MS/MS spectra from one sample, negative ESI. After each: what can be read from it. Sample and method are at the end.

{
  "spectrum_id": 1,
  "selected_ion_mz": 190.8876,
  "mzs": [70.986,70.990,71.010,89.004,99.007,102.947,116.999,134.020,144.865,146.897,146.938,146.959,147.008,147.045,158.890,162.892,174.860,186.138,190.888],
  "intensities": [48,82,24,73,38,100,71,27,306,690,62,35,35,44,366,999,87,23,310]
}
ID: Reads as inorganic or metal-containing ion. The spectrum may be mixed. Retention time: 1724 s. Energy setting: 21.5.

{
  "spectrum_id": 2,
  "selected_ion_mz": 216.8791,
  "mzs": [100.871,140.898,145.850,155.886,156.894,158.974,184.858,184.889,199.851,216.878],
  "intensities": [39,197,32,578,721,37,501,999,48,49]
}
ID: Reads as inorganic or metal-containing ion. Retention time: 1720 s. Energy setting: 21.5.

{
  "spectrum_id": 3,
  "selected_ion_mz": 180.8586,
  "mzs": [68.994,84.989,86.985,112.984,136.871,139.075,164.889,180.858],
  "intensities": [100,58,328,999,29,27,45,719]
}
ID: Reads as inorganic or metal-containing ion. The spectrum may be mixed. Retention time: 1721 s. Energy setting: 21.5.

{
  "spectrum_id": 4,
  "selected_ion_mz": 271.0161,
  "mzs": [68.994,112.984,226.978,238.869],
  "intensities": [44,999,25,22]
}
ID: Reads as inorganic or metal-containing ion. Retention time: 1721 s. Energy setting: 21.5.

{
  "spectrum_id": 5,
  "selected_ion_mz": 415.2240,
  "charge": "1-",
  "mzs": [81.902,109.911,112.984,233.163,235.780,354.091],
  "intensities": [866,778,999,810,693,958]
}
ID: Best ion formula, uncertain: C23H31N2O5-. Some main peaks are unassigned, so the spectrum may be mixed. Retention time: 1722 s. Energy setting: 21.5.

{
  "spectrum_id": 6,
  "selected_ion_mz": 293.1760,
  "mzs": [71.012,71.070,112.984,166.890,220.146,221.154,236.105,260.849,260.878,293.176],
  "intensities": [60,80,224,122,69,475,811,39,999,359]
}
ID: Ion C17H25O4-, likely [M-H]- of C17H26O4; structure open. The spectrum may be mixed. Retention time: 1720 s. Energy setting: 21.5.

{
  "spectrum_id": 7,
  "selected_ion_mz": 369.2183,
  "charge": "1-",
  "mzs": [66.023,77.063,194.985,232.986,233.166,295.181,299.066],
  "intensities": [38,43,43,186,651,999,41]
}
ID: Candidate ion formulas, none certain: C22H29N2O3- 0.91. The first would be C22H30N2O3 as [M-H]-. Assuming C22H29N2O3-: main product ions: 295.181 C19H23N2O-, 233.166 C14H21N2O-. Retention time: 1723 s. Energy setting: 21.5.

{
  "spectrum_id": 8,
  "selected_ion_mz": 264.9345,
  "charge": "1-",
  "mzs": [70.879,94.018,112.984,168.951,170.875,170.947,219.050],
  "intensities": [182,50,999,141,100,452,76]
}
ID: Reads as inorganic or metal-containing ion. Retention time: 1722 s. Energy setting: 21.5.

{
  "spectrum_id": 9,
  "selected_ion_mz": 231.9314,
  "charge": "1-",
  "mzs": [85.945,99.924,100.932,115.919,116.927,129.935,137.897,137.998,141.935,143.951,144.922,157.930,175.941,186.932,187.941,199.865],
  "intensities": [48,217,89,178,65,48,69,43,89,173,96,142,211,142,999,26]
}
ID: Reads as inorganic or metal-containing ion. Retention time: 1723 s. Energy setting: 21.5.

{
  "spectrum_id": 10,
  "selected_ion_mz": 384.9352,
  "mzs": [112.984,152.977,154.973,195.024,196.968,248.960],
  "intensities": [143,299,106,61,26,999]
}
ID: Reads as inorganic or metal-containing ion. Retention time: 1722 s. Energy setting: 21.5.

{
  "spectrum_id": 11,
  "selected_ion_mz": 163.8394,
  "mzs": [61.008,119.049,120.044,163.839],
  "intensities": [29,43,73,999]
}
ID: Reads as inorganic or metal-containing ion. A better scan would help confirm this. Retention time: 1724 s. Energy setting: 21.5.

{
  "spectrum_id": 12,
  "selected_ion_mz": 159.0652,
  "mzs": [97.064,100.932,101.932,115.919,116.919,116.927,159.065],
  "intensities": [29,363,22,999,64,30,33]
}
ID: Reads as inorganic or metal-containing ion. The spectrum may be mixed. Retention time: 1720 s. Energy setting: 21.5.

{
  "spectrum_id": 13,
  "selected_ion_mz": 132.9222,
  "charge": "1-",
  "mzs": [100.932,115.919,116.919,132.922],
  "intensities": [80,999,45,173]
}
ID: Reads as inorganic or metal-containing ion. A better scan would help confirm this. Retention time: 1723 s. Energy setting: 21.5.

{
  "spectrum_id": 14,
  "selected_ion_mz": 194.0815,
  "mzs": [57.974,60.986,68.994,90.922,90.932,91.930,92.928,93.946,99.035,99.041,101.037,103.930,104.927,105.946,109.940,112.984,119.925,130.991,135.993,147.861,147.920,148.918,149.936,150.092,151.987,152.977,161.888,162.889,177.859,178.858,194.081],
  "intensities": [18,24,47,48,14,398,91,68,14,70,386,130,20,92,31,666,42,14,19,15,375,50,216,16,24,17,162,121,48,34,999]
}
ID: Reads as inorganic or metal-containing ion. The spectrum may be mixed. Retention time: 1724 s. Energy setting: 21.5.

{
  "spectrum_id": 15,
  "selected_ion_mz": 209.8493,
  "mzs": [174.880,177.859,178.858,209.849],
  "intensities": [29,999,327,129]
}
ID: Reads as inorganic or metal-containing ion. Retention time: 1723 s. Energy setting: 21.5.

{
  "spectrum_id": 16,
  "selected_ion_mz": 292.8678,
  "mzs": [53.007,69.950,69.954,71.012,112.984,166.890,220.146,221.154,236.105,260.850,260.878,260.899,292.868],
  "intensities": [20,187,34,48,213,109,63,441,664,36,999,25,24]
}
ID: Reads as inorganic or metal-containing ion. The spectrum may be mixed. Retention time: 1722 s. Energy setting: 21.5.

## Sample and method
Source: Solanum lycopersicum
Mass spectrometer: Thermo Q Exactive Plus Orbitrap
Material: roots
Strain: Moneymaker
Extract: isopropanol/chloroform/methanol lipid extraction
Treatment: hypoxia (48 h waterlogging)
Method: C30 reversed phase, negative mode
Run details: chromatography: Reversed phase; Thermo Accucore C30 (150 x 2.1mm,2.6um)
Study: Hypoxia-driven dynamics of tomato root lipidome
